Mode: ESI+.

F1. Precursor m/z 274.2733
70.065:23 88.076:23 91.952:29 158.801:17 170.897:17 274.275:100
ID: Ion formula probably C16H36NO2+. Retention time: 4.6 min. Collision energy 53.

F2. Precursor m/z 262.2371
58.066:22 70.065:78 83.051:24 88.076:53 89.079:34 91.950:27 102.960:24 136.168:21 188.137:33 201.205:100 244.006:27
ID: Ion formula probably C14H32NO3+. This scan alone may not settle the call. Much of the strong signal is not assigned to this ion. Retention time: 4.8 min. Collision energy 53.

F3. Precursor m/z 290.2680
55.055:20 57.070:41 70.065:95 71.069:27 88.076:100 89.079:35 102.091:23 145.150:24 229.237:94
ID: Ion formula probably C16H36NO3+. (p = 0.50). Retention time: 4.5 min. Collision energy 53.
Fragment ions: 55.055: C4H7+; 57.070: C4H9+

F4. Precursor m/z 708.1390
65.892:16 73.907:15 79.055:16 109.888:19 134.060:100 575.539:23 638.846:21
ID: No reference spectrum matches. Candidate ion formulas, none certain: C30H30NO19+ 0.29. Retention time: 4.8 min. Collision energy 53.

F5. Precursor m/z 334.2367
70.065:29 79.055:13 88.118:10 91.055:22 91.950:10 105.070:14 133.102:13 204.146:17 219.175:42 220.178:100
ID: Likely formula C20H31NO3 ([M+H]+, ion C20H32NO3+). This scan alone may not settle the call. (p = 0.81). Retention time: 5.0 min. Collision energy 53.
Fragment ions: 70.065: C4H8N+; 79.055: C6H7+; 91.055: C7H7+; 105.070: C8H9+; 133.102: C10H13+; 219.175: C15H23O+
Chance of each structure for C20H31NO3 [M+H]+: 0.15 CC(C)(C)c1cc(CN2CCCC2C(=O)O)cc(C(C)(C)C)c1O (in silico); 0.85 not listed

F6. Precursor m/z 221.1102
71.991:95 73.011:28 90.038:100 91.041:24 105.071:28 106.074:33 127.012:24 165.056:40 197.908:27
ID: [M+H]+ of C12H16N2S, probably Xylazine, Cc1cccc(C)c1NC1=NCCCS1. (p = 0.88). Retention time: 5.2 min. Collision energy 53.
Fragment ions: 71.991: C2H2NS+; 73.011: C3H5S+; 90.038: C3H8NS+; 105.071: C8H9+ from *c1c(C)cccc1C
Chance of each structure for C12H16N2S [M+H]+: 0.88 Xylazine, Cc1cccc(C)c1NC1=NCCCS1; 0.12 not listed

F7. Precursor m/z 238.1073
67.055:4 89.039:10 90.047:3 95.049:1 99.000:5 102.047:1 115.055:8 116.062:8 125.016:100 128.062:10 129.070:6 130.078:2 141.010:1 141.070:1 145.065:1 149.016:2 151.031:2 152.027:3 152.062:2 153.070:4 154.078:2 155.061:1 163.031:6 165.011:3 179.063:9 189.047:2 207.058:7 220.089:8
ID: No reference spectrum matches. No confident formula. The spectrum may be mixed. Retention time: 4.9 min. Collision energy 53.

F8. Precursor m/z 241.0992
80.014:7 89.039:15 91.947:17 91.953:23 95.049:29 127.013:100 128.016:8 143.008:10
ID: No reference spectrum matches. No confident formula. Retention time: 4.8 min. Collision energy 53.

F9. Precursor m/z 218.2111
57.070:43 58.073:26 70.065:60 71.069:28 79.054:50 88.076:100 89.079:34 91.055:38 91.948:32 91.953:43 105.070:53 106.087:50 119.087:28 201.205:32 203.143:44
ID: Ion formula C12H28NO2+; adduct and structure open. Retention time: 4.9 min. Collision energy 53.

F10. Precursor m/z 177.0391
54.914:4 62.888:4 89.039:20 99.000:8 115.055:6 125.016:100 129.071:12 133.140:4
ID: Ion formula C6H9O6+; adduct and structure open. This scan alone may not settle the call. Much of the strong signal is not assigned to this ion. Retention time: 5.1 min. Collision energy 53.

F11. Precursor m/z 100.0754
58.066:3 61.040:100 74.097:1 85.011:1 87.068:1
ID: Ion formula probably C5H10NO+. This scan alone may not settle the call. Much of the strong signal is not assigned to this ion. Retention time: 4.9 min. Collision energy 53.

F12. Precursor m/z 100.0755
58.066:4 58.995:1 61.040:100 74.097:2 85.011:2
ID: Ion formula probably C5H10NO+. This scan alone may not settle the call. Much of the strong signal is not assigned to this ion. Retention time: 5.3 min. Collision energy 53.

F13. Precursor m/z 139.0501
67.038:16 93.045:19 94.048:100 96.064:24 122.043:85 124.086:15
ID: Likely formula C6H6N2O2 ([M+H]+, ion C6H7N2O2+). Much of the strong signal is not assigned to this ion. Retention time: 4.8 min. Collision energy 53.

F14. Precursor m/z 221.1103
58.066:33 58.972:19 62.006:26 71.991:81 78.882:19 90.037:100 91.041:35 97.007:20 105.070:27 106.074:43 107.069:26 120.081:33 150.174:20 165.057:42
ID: [M+H]+ of C12H16N2S, probably Xylazine, Cc1cccc(C)c1NC1=NCCCS1. (p = 0.87). Retention time: 4.8 min. Collision energy 53.
Fragment ions: 58.066: C3H8N+; 62.006: CH4NS+; 71.991: C2H2NS+; 90.037: C3H8NS+; 105.070: C8H9+ from *c1c(C)cccc1C; 120.081: C8H10N+ from *Nc1c(C)cccc1C
Chance of each structure for C12H16N2S [M+H]+: 0.87 Xylazine, Cc1cccc(C)c1NC1=NCCCS1; 0.13 not listed

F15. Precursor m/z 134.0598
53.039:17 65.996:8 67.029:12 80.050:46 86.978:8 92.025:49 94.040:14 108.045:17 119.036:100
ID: Ion formula probably C8H8NO+. Retention time: 4.9 min. Collision energy 53.

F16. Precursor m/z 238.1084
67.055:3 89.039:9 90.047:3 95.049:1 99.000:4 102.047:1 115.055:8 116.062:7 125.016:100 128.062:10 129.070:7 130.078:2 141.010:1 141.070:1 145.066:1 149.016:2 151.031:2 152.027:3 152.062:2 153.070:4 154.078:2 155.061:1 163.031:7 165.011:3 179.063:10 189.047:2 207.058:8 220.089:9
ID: Ion formula C12H17N2OS+; adduct and structure open. The selected precursor is its M+1 isotope peak. The spectrum may be mixed. Retention time: 4.8 min. Collision energy 53.

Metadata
Sample origin: Rattus norvegicus
Acquired on: Thermo Q Exactive Orbitrap
Run details: treatment: fluoxetine; health: control (group housed); dose: 15 mg/kg/day; time: 3 weeks treatment; material: serum; chromatography: HILIC; SeQuant ZIC-HILIC (150 x 2.1mm,5um)
Project: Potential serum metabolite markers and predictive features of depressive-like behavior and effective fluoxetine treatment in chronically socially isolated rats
